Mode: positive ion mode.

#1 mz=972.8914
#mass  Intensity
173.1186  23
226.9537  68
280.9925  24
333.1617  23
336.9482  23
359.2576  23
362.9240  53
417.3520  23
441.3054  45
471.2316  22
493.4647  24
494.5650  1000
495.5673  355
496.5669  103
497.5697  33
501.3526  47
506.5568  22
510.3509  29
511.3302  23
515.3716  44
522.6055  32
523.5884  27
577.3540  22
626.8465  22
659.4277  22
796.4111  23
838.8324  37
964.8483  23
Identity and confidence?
Tentative composition C62H118NO6+. Estimated probability 0.58. RT = 627 s.
Annotated peaks: 494.5650 = C34H72N+

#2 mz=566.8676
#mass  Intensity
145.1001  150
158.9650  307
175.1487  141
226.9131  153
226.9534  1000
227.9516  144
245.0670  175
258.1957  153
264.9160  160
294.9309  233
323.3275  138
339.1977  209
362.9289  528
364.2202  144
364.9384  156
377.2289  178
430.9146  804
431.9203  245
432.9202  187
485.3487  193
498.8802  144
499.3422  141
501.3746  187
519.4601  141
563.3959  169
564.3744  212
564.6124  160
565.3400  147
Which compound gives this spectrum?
Likely inorganic or metal-containing ion. This scan alone may not settle the call. Estimated probability 0.64. RT = 666 s

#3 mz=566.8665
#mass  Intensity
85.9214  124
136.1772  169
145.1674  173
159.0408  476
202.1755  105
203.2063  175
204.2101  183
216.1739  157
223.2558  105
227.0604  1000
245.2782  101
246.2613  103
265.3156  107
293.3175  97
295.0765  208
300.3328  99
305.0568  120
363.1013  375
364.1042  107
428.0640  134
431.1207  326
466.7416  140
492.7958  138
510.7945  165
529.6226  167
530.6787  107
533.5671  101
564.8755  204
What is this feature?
Likely inorganic or metal-containing ion. This scan alone may not settle the call. Estimated probability 0.54. RT = 738 s

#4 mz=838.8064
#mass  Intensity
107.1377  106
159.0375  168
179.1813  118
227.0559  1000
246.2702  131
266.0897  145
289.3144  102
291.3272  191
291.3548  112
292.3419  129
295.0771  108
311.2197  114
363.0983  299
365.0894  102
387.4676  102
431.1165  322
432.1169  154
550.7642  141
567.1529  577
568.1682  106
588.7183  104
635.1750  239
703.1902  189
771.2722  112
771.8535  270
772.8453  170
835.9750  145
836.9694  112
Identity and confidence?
Likely salt cluster ion: C9H11N2O25Na11K+. This scan alone may not settle the call. Estimated probability 0.66. RT = 749 s

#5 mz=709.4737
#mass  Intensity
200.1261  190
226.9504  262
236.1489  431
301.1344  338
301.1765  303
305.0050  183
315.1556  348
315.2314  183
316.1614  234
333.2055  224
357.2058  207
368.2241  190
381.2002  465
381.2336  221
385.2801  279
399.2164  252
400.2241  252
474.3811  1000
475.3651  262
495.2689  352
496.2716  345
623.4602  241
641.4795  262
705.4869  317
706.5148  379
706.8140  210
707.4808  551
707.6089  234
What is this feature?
Tentative composition C38H71NaO8P+. This spectrum alone may not be enough to confirm it. Estimated probability 0.63. RT = 729 s.
Annotated peaks: 399.2164 = C17H36O8P+; 385.2801 = C20H43NaO3P+

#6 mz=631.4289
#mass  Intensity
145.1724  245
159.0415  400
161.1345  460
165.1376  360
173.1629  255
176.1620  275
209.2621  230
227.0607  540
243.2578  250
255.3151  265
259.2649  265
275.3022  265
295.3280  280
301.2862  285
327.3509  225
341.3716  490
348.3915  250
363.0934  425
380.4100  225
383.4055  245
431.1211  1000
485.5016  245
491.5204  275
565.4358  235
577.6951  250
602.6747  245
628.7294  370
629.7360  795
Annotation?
Tentative composition C39H60NaO5+. Another ion of the same compound would help confirm this. Much of the strong signal is not assigned to this ion. RT = 614 s

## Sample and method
Sample origin: Cyanobacteria
Instrument: maXis
Preparation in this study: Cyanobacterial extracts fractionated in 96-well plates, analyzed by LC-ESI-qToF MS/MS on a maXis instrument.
Method: LC-ESI-qToF MS/MS, maXis
Data set: Cyanobacteria
MassIVE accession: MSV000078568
